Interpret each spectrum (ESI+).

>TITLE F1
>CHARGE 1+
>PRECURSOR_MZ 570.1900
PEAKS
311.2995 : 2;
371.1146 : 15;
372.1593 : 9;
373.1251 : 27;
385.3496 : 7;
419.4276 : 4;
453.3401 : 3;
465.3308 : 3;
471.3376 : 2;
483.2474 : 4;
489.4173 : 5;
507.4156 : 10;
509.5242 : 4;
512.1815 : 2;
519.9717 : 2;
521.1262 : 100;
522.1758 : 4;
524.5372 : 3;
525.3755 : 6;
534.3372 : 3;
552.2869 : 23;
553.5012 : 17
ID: Ion formula probably C28H32N3O8S+. Observed at 31.4 min.

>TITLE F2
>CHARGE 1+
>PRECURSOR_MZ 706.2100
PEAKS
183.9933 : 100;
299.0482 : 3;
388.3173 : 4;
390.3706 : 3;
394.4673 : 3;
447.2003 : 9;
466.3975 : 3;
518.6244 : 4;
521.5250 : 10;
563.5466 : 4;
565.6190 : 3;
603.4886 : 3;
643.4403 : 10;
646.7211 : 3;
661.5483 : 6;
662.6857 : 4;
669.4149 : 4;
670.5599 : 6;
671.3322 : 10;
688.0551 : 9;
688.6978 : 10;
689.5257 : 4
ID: No confident formula. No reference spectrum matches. Observed at 35.9 min.

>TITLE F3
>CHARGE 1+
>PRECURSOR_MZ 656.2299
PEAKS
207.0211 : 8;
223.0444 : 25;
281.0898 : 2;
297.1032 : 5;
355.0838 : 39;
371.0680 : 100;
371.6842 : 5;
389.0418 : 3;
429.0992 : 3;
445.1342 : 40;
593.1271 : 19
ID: Reads as siloxane background ion. This scan alone may not settle the call. (p = 0.76). Observed at 28.4 min.

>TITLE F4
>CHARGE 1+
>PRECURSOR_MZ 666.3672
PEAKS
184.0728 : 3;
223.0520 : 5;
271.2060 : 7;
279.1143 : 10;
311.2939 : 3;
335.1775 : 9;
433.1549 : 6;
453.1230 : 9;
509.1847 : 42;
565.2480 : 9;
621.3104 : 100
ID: Mass differences fit C2H7N to 621.3104. Formula candidates: C29H57NNaO14+ 0.18. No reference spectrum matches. Observed at 38.4 min.

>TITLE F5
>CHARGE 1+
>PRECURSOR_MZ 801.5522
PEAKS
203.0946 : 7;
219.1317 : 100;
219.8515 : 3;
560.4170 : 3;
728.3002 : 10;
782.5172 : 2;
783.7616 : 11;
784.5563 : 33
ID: Ion formula probably C48H73N4O6+. Another ion of the same compound would help confirm this. Some main peaks are unassigned, so the spectrum may be mixed. Observed at 41.3 min.

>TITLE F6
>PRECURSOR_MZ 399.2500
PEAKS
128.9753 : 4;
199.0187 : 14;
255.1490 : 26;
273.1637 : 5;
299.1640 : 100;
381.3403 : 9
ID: Ion formula C18H40O7P+; adduct and structure open. This scan alone may not settle the call. Observed at 30.7 min.

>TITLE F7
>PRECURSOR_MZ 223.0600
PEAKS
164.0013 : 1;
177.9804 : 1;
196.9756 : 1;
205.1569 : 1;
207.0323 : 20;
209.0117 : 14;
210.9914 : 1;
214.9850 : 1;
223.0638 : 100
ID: Reads as siloxane background ion. (p = 0.95). Observed at 35.5 min.

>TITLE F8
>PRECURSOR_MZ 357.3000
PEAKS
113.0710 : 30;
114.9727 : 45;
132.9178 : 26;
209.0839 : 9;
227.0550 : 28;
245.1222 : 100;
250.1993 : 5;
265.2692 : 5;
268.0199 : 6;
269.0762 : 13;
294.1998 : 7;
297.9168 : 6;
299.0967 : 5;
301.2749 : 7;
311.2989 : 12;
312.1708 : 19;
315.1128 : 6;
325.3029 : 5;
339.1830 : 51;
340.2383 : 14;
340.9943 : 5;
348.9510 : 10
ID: Ion formula probably C21H41O4+. Some main peaks are unassigned, so the spectrum may be mixed. Observed at 27.6 min.

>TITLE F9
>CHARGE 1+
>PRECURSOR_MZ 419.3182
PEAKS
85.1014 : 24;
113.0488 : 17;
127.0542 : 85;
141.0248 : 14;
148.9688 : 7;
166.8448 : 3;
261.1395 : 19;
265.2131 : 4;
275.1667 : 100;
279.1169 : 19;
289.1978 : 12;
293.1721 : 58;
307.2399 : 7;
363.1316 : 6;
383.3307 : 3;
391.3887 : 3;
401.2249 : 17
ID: Fragments with one fitting formula: 127.0542 C10H7+, 85.1014 C6H13+. No confident formula. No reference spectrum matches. Observed at 34.3 min.

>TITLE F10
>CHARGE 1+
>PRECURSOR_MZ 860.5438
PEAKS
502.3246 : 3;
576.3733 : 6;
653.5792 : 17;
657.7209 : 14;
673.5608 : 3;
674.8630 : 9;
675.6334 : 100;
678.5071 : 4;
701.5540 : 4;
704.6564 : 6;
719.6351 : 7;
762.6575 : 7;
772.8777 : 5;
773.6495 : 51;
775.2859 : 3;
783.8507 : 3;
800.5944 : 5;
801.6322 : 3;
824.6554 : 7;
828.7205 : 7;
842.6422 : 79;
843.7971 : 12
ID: Ion formula probably C48H79NO10P+. Some main peaks are unassigned, so the spectrum may be mixed. Observed at 32.2 min.

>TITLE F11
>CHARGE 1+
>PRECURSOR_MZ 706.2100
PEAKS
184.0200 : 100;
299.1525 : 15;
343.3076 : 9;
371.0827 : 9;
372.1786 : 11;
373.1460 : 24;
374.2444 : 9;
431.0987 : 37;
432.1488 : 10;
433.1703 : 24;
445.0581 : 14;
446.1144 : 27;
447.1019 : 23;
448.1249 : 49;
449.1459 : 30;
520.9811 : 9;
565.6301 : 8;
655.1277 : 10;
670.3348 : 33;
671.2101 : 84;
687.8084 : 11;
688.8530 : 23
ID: Formula candidates: C32H37FN3O12S+ 0.81. If right, neutral C32H36FN3O12S, [M+H]+. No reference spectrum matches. Observed at 34.9 min.

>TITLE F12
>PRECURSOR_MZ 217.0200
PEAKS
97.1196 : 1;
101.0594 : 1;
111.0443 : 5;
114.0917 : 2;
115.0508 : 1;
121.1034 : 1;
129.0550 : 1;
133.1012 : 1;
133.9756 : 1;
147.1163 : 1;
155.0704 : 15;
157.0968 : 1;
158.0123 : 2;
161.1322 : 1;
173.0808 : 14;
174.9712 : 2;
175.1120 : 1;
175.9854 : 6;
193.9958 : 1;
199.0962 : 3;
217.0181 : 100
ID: No confident formula. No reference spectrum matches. Observed at 31.1 min.

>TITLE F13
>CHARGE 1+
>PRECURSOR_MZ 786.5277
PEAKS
184.1110 : 27;
291.2058 : 3;
364.2314 : 5;
455.2829 : 3;
460.5468 : 3;
489.0286 : 3;
493.0869 : 4;
508.4633 : 4;
601.4740 : 100 C38H66O3P+;
627.4591 : 3;
645.5657 : 15;
688.6417 : 4;
689.4852 : 4;
694.7095 : 3;
724.8890 : 3;
726.6483 : 5;
727.6166 : 7;
728.7195 : 3;
743.6074 : 8;
768.0251 : 8;
768.6720 : 48;
769.6564 : 7
ID: Ion formula probably C42H77NO10P+. (p = 0.52). Observed at 37.6 min.

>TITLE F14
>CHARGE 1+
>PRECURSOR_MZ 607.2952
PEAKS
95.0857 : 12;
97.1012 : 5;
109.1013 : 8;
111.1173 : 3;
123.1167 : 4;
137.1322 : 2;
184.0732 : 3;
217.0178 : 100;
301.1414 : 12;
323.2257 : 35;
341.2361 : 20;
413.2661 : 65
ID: Fragments with one fitting formula: 109.1013 C8H13+, 95.0857 C7H11+. No confident formula. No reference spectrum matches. Observed at 30.1 min.

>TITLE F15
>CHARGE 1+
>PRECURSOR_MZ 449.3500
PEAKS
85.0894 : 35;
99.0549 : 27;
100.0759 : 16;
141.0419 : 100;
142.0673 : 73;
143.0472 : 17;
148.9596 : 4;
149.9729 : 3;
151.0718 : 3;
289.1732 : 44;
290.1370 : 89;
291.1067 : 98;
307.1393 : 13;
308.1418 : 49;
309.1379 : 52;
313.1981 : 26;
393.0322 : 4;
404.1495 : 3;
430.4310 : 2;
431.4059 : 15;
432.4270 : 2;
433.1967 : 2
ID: Fragments with one fitting formula: 100.0759 C5H10NO+, 99.0549 C4H7N2O+. No confident formula. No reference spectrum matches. Observed at 42.0 min.

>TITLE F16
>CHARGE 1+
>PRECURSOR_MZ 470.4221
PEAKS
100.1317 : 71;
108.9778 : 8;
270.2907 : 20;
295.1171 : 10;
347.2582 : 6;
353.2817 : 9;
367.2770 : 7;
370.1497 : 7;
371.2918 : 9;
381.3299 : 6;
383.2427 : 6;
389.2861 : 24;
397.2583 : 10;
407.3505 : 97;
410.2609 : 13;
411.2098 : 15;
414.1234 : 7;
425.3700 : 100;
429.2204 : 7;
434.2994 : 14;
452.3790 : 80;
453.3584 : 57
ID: Ion formula probably C28H56NO4+. This scan alone may not settle the call. Some main peaks are unassigned, so the spectrum may be mixed. Observed at 31.1 min.

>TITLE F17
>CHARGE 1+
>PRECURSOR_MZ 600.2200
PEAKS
283.1006 : 2;
359.1540 : 2;
371.2056 : 2;
372.2921 : 4;
373.1444 : 17;
374.0851 : 10;
375.1055 : 15;
507.2176 : 6;
521.2393 : 3;
522.2701 : 16;
523.1732 : 100 C26H25F2N6O2S+ (C2H7NO2 lost);
524.1577 : 2;
537.3445 : 4;
582.4231 : 4;
583.5612 : 6
ID: Ion formula probably C28H32F2N7O4S+. (p = 0.52). Observed at 31.7 min.

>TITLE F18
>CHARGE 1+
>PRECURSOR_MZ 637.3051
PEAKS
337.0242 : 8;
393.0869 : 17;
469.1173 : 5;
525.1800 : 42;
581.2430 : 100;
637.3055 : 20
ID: Mass differences fit C4H8 to 581.2430. Formula candidates: C27H50NaO15+ 0.46. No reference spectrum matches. Observed at 35.0 min.

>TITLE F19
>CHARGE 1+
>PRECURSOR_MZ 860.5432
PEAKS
184.0335 : 3;
208.0482 : 4;
445.1458 : 4;
501.3614 : 3;
653.7469 : 25;
657.5316 : 8;
673.8274 : 5;
675.5525 : 100 C40H76NaO6+;
688.4572 : 3;
701.6296 : 3;
719.8235 : 7;
755.8134 : 6;
760.4991 : 4;
762.8618 : 7;
772.6182 : 8;
773.5154 : 48;
789.3632 : 3;
801.6304 : 11;
810.6466 : 5;
824.8466 : 8;
842.6346 : 54;
843.6655 : 11
ID: Ion formula probably C46H80NNaO10P+. Another ion of the same compound would help confirm this. (p = 0.67). Observed at 33.3 min.

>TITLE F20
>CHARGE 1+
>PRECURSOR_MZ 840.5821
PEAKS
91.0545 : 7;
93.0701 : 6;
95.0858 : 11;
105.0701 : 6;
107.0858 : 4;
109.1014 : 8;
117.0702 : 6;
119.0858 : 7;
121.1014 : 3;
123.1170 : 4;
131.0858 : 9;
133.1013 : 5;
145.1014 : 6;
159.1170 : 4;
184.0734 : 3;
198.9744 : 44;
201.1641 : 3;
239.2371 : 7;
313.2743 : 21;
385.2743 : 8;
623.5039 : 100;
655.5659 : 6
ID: Fragments with one fitting formula: 145.1014 C11H13+, 131.0858 C10H11+, 119.0858 C9H11+, 117.0702 C9H9+, 109.1014 C8H13+, 105.0701 C8H9+, 95.0858 C7H11+, 93.0701 C7H9+, 91.0545 C7H7+. No confident formula. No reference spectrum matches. Observed at 40.6 min.

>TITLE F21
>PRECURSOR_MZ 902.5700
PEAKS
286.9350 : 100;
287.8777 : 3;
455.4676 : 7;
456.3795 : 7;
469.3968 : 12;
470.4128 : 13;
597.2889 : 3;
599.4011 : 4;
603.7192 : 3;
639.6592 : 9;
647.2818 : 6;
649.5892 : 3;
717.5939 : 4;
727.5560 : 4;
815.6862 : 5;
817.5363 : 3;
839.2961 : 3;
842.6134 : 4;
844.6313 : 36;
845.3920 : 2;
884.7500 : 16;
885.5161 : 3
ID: Ion formula probably C47H85NO13P+. Another ion of the same compound would help confirm this. Some main peaks are unassigned, so the spectrum may be mixed. Observed at 41.1 min.

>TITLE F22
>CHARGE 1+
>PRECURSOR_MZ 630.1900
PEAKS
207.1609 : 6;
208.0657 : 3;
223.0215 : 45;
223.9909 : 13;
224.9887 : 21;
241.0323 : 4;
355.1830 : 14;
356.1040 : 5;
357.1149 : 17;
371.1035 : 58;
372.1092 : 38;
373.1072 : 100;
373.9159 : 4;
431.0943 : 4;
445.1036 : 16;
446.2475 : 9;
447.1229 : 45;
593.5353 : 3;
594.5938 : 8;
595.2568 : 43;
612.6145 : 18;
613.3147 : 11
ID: Formula candidates: C27H33N3NaO13+ 0.11. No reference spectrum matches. Observed at 28.5 min.

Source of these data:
Organism: Mus musculus
MS platform: LTQ Orbitrap Velos
Method: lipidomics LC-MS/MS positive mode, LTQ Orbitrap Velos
Time: 4 days
Material: lung
Dataset: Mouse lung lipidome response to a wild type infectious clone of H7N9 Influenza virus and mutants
